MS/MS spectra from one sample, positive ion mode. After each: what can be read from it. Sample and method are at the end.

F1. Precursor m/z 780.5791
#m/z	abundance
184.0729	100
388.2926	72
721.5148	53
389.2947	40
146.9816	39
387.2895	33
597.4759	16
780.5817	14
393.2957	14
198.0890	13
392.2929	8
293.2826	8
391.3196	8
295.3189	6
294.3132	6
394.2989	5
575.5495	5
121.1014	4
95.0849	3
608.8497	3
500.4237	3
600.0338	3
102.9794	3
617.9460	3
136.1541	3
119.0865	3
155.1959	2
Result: Ion formula probably C45H81NO7P+. The selected precursor is its M+2 isotope peak. Retention 59.6 min.

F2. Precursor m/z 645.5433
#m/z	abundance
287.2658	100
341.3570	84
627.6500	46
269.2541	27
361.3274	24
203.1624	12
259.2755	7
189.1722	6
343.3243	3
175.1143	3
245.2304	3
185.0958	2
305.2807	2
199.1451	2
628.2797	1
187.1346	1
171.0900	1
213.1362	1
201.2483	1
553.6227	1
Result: Composition C41H73O5+; not identified further. This scan alone may not settle the call. Much of the strong signal is not assigned to this ion. Retention 61.5 min.

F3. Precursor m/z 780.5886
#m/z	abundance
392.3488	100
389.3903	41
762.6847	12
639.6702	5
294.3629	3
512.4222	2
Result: Ion formula probably C45H83NO7P+. This scan alone may not settle the call. Retention 60.7 min.

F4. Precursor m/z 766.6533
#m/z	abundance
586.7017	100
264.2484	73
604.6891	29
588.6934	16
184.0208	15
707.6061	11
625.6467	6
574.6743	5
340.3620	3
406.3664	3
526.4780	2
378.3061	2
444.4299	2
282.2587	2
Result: Composition C46H88NO7+; not identified further. This scan alone may not settle the call. Much of the strong signal is not assigned to this ion. Retention 61.1 min.

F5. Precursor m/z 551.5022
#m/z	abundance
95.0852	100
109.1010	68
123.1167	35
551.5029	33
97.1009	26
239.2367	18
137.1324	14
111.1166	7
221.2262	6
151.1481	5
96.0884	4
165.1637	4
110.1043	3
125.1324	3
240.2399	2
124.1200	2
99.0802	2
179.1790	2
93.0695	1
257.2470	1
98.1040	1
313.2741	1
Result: Composition C35H67O4+; not identified further. Class: Glycerolipids. Retention 60.7 min.
Peak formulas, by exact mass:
95.0852 C7H11+
97.1009 C7H13+
109.1010 C8H13+
111.1166 C8H15+
123.1167 C9H15+
137.1324 C10H17+
151.1481 C11H19+
221.2262 C16H29+
239.2367 C16H31O+
551.5029 C35H67O4+ precursor

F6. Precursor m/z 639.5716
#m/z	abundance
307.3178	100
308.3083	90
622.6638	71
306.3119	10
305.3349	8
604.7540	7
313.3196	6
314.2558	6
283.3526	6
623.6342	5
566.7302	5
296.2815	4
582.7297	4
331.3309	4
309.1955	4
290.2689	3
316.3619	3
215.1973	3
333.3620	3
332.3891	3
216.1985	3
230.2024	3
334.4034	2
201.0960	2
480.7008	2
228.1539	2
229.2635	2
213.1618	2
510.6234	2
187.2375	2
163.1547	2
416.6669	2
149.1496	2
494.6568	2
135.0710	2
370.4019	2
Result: Ion formula probably C43H75O3+. This scan alone may not settle the call. Much of the strong signal is not assigned to this ion. Retention 60.4 min.

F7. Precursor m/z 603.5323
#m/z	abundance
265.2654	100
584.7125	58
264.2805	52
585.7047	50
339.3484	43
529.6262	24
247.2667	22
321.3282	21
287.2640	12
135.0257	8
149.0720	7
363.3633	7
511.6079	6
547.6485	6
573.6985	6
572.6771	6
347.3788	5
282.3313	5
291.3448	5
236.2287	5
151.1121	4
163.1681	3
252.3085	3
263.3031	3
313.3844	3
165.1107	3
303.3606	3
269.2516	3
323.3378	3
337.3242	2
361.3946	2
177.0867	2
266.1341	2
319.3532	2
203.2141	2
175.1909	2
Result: Ion formula probably C39H71O4+. Much of the strong signal is not assigned to this ion. Retention 61.5 min.

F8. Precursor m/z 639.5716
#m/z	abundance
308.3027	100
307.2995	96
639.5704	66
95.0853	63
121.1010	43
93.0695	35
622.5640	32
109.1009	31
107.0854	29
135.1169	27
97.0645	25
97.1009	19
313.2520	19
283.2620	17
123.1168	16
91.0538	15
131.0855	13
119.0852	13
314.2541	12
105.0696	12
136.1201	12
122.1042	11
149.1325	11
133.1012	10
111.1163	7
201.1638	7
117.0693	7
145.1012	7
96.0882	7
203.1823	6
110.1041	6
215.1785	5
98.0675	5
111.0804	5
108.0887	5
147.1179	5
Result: Ion formula probably C43H75O3+. Retention 60.4 min.
Peak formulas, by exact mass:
91.0538 C7H7+
93.0695 C7H9+
95.0853 C7H11+
97.0645 C6H9O+
97.1009 C7H13+
105.0696 C8H9+
107.0854 C8H11+
109.1009 C8H13+
111.0804 C7H11O+
111.1163 C8H15+
117.0693 C9H9+
119.0852 C9H11+
121.1010 C9H13+
123.1168 C9H15+
131.0855 C10H11+
133.1012 C10H13+
135.1169 C10H15+
145.1012 C11H13+
149.1325 C11H17+
201.1638 C15H21+
215.1785 C16H23+
283.2620 C18H35O2+
307.2995 C21H39O+
313.2520 C22H33O+
622.5640 C43H74O2+•
639.5704 C43H75O3+ precursor

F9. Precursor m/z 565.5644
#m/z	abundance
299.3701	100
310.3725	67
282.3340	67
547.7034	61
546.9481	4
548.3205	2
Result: Composition C36H73N2O2+; not identified further. This scan alone may not settle the call. Much of the strong signal is not assigned to this ion. Retention 60.1 min.

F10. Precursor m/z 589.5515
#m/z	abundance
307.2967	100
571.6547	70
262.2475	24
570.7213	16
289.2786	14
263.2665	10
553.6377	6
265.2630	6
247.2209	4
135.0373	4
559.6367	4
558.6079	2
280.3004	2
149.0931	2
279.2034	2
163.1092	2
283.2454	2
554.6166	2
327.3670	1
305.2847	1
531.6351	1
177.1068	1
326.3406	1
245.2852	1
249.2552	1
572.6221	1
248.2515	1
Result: Composition C39H73O3+; not identified further. This scan alone may not settle the call. Much of the strong signal is not assigned to this ion. Retention 60.8 min.

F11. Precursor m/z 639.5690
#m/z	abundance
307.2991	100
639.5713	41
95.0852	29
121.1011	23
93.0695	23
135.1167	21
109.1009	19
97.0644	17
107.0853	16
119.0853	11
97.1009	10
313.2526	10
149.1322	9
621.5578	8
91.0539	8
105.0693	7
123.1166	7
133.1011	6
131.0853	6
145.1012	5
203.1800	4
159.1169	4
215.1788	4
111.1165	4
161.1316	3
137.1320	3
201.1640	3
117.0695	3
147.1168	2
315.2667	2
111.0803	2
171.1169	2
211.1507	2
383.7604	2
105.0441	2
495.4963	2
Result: Ion formula probably C43H75O3+. Retention 60.6 min.
Peak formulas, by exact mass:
91.0539 C7H7+
93.0695 C7H9+
95.0852 C7H11+
97.0644 C6H9O+
97.1009 C7H13+
105.0693 C8H9+
107.0853 C8H11+
109.1009 C8H13+
119.0853 C9H11+
121.1011 C9H13+
123.1166 C9H15+
131.0853 C10H11+
133.1011 C10H13+
135.1167 C10H15+
145.1012 C11H13+
149.1322 C11H17+
307.2991 C21H39O+
313.2526 C22H33O+
621.5578 C43H73O2+ (loss of H2O)
639.5713 C43H75O3+ precursor

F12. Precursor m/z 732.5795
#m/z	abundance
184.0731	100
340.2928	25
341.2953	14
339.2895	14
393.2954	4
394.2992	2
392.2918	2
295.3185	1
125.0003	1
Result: Ion formula probably C41H81NO7P+. The selected precursor is its M+2 isotope peak. Retention 60.8 min.

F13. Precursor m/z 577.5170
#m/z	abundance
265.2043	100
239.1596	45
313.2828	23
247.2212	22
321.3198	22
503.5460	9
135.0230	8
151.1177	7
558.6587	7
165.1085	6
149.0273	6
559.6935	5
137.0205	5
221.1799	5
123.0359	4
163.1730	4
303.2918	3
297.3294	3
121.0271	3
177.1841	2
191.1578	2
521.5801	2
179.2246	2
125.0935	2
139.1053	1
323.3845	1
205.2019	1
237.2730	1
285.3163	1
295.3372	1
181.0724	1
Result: Composition C37H69O4+; not identified further. This scan alone may not settle the call. Much of the strong signal is not assigned to this ion. Retention 61.0 min.

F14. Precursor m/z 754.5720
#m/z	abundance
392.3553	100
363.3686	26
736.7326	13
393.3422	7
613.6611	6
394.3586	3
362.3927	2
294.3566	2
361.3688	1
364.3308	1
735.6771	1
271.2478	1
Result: Composition C43H81NO7P+; not identified further. This scan alone may not settle the call. Retention 60.5 min.

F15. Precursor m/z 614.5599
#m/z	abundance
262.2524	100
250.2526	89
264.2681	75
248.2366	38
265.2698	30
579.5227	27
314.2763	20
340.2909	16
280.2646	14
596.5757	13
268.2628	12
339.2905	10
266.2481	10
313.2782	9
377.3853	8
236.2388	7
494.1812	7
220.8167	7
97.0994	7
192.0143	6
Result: Ion formula probably C37H74NO5+. The selected precursor is its M+2 isotope peak. Retention 61.1 min.

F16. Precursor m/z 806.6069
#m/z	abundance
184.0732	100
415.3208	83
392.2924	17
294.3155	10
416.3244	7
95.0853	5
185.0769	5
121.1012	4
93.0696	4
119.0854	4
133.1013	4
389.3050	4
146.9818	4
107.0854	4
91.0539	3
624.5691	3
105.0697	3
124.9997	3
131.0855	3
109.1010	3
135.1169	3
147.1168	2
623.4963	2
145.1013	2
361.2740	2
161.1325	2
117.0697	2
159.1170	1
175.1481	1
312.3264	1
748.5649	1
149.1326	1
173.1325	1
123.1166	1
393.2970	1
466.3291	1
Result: Ion formula probably C47H85NO7P+. Retention 61.1 min.
Peak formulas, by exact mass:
93.0696 C7H9+
95.0853 C7H11+
119.0854 C9H11+
121.1012 C9H13+
184.0732 C5H15NO4P+
294.3155 C20H40N+
415.3208 C27H43O3+

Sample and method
Species: Papio anubis
MS platform: LTQ Orbitrap Velos (Thermo Scientific)
Material: fetal cardiac tissue
Study: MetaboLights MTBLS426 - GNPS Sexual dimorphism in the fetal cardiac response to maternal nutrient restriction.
Tags: Papio anubis
